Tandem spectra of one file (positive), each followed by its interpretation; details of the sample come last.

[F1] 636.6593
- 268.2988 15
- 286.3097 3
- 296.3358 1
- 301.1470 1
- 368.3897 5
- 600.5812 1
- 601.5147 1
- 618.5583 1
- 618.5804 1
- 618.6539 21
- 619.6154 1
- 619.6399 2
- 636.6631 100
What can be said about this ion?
[M+H]+ of C42H85NO2; a weak lead is N-[(2S,3R)-3-hydroxyoctadecan-2-yl]tetracosanamide, CCCCCCCCCCCCCCCCCCCCCCCC(=O)NC(C)C(O)CCCCCCCCCCCCCCC or something close to it. Observed at 564 s.
Peak assignments: 636.6631: C42H86NO2+ (precursor); 619.6399: C42H83O2+ (NH3 lost); 618.6539: C42H84NO+ (H2O lost); 368.3897: C24H50NO+; 286.3097: C18H40NO+; 268.2988: C18H38N+
Candidates for C42H85NO2 [M+H]+, with the chance of each: N-[(2S,3R)-3-hydroxyoctadecan-2-yl]tetracosanamide, CCCCCCCCCCCCCCCCCCCCCCCC(=O)NC(C)C(O)CCCCCCCCCCCCCCC, p=53%; N-(1-hydroxyoctadecan-2-yl)tetracosanamide, CCCCCCCCCCCCCCCCCCCCCCCC(=O)NC(CO)CCCCCCCCCCCCCCCC, p=5%; other, p=42%

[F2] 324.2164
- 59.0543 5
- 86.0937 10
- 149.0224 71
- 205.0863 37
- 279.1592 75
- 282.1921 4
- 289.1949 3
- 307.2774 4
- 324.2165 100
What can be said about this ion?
Ion formula C18H30NO4+; adduct and structure open. This scan alone may not settle the call. Observed at 565 s.
Peak assignments: 324.2165: C18H30NO4+ (precursor); 279.1592: C16H23O4+ (C2H7N lost); 149.0224: C8H5O3+

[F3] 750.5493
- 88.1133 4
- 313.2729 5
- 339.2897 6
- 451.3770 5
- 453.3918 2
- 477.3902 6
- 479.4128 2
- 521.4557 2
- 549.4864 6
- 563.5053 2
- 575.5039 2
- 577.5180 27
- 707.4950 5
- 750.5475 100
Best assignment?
Formula candidates: C43H76NO9+ (score 0.47, explains 91%). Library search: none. Observed at 570 s.

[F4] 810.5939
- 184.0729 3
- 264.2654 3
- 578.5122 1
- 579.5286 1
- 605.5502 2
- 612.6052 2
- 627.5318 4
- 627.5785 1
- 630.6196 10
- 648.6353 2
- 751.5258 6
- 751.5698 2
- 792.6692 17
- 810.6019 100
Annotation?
Ion formula probably C44H86NNaO8P+. Observed at 574 s.
Peak assignments: 810.6019: C44H86NNaO8P+ (precursor); 751.5258: C41H77NaO8P+ (C3H9N lost); 264.2654: C16H35NNa+

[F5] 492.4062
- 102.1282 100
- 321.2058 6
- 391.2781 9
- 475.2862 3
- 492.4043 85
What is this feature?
Ion formula probably C30H54NO4+. Observed at 578 s.
Peak assignments: 492.4043: C30H54NO4+ (precursor); 321.2058: C19H29O4+

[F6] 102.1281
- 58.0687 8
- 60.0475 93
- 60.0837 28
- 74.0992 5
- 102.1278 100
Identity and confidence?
Ion formula probably C6H16N+. Observed at 580 s.

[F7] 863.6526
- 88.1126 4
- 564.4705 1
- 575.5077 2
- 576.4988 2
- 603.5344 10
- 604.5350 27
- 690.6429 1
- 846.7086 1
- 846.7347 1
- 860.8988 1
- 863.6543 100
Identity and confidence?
Ion formula probably C53H92KO6+. Observed at 589 s.
Peak assignments: 863.6543: C53H92KO6+ (precursor); 604.5350: C41H73K+•; 603.5344: C39H71O4+

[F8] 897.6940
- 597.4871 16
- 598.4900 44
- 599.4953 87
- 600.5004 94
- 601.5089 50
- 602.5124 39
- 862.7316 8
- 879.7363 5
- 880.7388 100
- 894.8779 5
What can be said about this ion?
Ion formula probably C57H94NaO6+. This ion alone may not settle the call. Observed at 592 s.

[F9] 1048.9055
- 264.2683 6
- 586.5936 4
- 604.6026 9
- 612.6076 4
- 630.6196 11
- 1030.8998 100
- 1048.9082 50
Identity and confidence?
Ion formula probably C64H122NO9+. Observed at 593 s.
Peak assignments: 1048.9082: C64H122NO9+ (precursor); 1030.8998: C64H120NO8+ (H2O lost); 630.6196: C42H80NO2+; 612.6076: C42H78NO+; 604.6026: C40H78NO2+; 586.5936: C40H76NO+; 264.2683: C18H34N+

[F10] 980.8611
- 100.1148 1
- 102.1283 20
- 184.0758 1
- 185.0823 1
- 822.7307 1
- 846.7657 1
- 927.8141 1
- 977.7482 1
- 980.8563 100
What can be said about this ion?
Ion formula probably C63H114NO6+. Observed at 608 s.
Peak assignments: 980.8563: C63H114NO6+ (precursor); 846.7657: C57H100NO3+; 822.7307: C54H96NO4+; 184.0758: C12H10NO+; 102.1283: C6H16N+

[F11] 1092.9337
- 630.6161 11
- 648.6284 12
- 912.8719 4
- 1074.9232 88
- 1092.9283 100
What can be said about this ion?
Ion C66H126NO10+, likely [M+H]+ of C66H125NO10; structure open. Likely class: Sphingolipids. Observed at 608 s.
Peak assignments: 1092.9283: C66H126NO10+ (precursor); 1074.9232: C66H124NO9+ (H2O lost); 912.8719: C60H114NO4+; 648.6284: C42H82NO3+; 630.6161: C42H80NO2+
Candidates for C66H125NO10 [M+H]+, with the chance of each: CCCCCCC=CCCCCCCCCCC(=O)OC1C(OCC(NC(=O)C(O)CCCCCCCCCCCCCCCCCCCCCC)C(O)C=CCCCCCCCCCCCCC)OC(CO)C(O)C1O, p=15%; other, p=85%

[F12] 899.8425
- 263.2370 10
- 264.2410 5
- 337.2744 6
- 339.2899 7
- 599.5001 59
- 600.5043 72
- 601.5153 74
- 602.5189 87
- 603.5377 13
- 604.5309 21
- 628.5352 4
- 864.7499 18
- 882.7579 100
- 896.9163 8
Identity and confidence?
Ion formula probably C59H111O5+. This ion alone may not settle the call. Some main peaks are unassigned, so the spectrum may be mixed. Observed at 614 s.

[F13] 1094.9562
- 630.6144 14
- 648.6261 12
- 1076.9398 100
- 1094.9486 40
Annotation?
[M+H]+ of C66H127NO10; a weak lead is CCCCCCCCCCCCCC=CC(O)C(COC1OC(CO)C(O)C(O)C1OC(=O)CCCCCCCCCCCCC)NC(=O)C(O)CCCCCCCCCCCCCCCCCCCCCCCCCC or something close to it. This scan alone may not settle the call. Observed at 615 s.
Peak assignments: 1094.9486: C66H128NO10+ (precursor); 1076.9398: C66H126NO9+ (H2O lost); 648.6261: C42H82NO3+; 630.6144: C42H80NO2+

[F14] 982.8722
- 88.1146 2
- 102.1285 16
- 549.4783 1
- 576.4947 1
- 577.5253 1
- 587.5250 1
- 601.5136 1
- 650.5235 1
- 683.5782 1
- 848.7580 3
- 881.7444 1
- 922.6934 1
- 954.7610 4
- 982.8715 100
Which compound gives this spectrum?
Ion formula probably C63H116NO6+. Observed at 620 s.
Peak assignments: 982.8715: C63H116NO6+ (precursor); 848.7580: C57H100O4+•; 587.5250: C35H71O6+; 576.4947: C36H66NO4+

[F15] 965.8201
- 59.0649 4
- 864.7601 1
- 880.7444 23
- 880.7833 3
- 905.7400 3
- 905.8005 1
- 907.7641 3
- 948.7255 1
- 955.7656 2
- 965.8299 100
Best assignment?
Ion formula probably C61H109N2O6+. This ion alone may not settle the call. Observed at 623 s.

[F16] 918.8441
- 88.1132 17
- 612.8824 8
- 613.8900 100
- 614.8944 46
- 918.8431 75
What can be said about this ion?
Ion formula probably C58H112NO6+. This scan alone may not settle the call. Observed at 625 s.

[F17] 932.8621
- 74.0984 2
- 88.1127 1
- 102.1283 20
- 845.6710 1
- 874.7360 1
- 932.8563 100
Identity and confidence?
Ion formula probably C59H114NO6+. This scan alone may not settle the call. Observed at 625 s.

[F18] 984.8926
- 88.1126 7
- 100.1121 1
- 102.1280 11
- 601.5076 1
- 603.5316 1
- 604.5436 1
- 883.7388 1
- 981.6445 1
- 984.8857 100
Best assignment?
Fragments with one fitting formula: 102.1280 C6H16N+, 88.1126 C5H14N+. No confident formula. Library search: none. Observed at 632 s.

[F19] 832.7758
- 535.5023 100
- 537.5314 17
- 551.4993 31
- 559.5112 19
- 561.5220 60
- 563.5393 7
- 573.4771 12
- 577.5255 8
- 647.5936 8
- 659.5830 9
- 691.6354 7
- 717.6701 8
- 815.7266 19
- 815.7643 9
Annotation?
Ion formula probably C53H102NO5+. Observed at 634 s.

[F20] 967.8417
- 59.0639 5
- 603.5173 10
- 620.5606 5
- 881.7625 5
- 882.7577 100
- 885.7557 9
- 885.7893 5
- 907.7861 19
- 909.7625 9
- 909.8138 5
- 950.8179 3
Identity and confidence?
Ion formula probably C61H111N2O6+. This ion alone may not settle the call. Observed at 635 s.
Peak assignments: 909.7625: C57H101N2O6+ (C4H10 lost); 907.7861: C58H103N2O5+ (C3H8O lost); 885.7893: C57H105O6+ (C4H6N2 lost); 882.7577: C56H100NO6+ (C5H11N lost); 881.7625: C57H101O6+ (C4H10N2 lost); 620.5606: C39H74NO4+; 603.5173: C38H69NO4+•

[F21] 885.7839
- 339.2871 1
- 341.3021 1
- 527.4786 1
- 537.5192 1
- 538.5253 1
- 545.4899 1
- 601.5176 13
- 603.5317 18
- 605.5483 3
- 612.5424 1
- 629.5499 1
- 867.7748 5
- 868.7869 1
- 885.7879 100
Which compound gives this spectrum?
Ion formula probably C57H105O6+. Observed at 641 s.
Peak assignments: 885.7879: C57H105O6+ (precursor); 867.7748: C57H103O5+ (H2O lost); 629.5499: C41H73O4+; 605.5483: C39H73O4+; 603.5317: C39H71O4+; 601.5176: C39H69O4+; 545.4899: C36H65O3+; 527.4786: C36H63O2+; 339.2871: C21H39O3+

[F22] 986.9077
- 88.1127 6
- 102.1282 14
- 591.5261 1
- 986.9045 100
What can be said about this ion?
Ion formula probably C63H120NO6+. Observed at 643 s.

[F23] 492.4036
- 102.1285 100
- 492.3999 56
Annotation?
Fragments with one fitting formula: 102.1285 C6H16N+. Formula candidates: C30H54NO4+ (score 0.66, explains 71%). If right, neutral C30H53NO4, [M+H]+. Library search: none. Observed at 647 s.

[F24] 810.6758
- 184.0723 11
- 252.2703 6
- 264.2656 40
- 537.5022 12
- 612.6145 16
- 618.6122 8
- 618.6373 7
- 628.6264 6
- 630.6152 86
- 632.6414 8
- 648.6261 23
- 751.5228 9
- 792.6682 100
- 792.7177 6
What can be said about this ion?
A weak lead: HexCer 42:2;O2, C48H91NO8, [M+H]+. Observed at 649 s.
Peak assignments: 792.6682: C48H90NO7+ (H2O lost); 648.6261: C42H82NO3+; 630.6152: C42H80NO2+; 628.6264: C39H82NO4+; 184.0723: C9H12O4+•

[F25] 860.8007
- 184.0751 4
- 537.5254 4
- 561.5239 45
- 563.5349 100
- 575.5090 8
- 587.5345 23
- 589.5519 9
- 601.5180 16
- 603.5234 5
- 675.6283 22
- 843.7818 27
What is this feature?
Ion formula probably C55H106NO5+. This scan alone may not settle the call. Observed at 649 s.

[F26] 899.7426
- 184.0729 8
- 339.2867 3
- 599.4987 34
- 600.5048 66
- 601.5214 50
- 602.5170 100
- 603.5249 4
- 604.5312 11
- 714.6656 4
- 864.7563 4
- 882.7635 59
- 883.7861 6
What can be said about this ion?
Ion formula C55H104KO6+; adduct and structure open. This ion alone may not settle the call. Observed at 652 s.

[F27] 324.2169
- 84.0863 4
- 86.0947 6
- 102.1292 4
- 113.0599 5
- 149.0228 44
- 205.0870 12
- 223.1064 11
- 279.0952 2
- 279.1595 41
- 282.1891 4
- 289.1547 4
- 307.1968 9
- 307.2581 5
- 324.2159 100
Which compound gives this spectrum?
Ion formula probably C18H30NO4+. The call may need more than this one scan. Observed at 661 s.
Peak assignments: 324.2159: C18H30NO4+ (precursor); 279.1595: C16H23O4+ (C2H7N lost); 149.0228: C8H5O3+; 113.0599: C6H9O2+
Candidates for C18H26O4 [M+NH4]+, with the chance of each: Dipentyl phthalate, CCCCCOC(=O)c1ccccc1C(=O)OCCCCC, p=24%; other, p=76%

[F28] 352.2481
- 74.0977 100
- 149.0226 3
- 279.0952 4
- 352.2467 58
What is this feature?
Ion formula C20H34NO4+; adduct and structure open. This scan alone may not settle the call. Observed at 662 s.

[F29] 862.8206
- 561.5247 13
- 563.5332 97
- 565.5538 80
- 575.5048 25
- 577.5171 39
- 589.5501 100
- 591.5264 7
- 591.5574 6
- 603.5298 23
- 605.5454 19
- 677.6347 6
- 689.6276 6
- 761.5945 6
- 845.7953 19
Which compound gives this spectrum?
Ion formula C55H108NO5+; adduct and structure open. This scan alone may not settle the call. Observed at 663 s.

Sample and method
Organism or sample type: Mus musculus
Time: 24 weeks of age
Strain: C57BL/6
Treatment: high-fat diet, diet reversed to control
Material: sciatic nerve
Study: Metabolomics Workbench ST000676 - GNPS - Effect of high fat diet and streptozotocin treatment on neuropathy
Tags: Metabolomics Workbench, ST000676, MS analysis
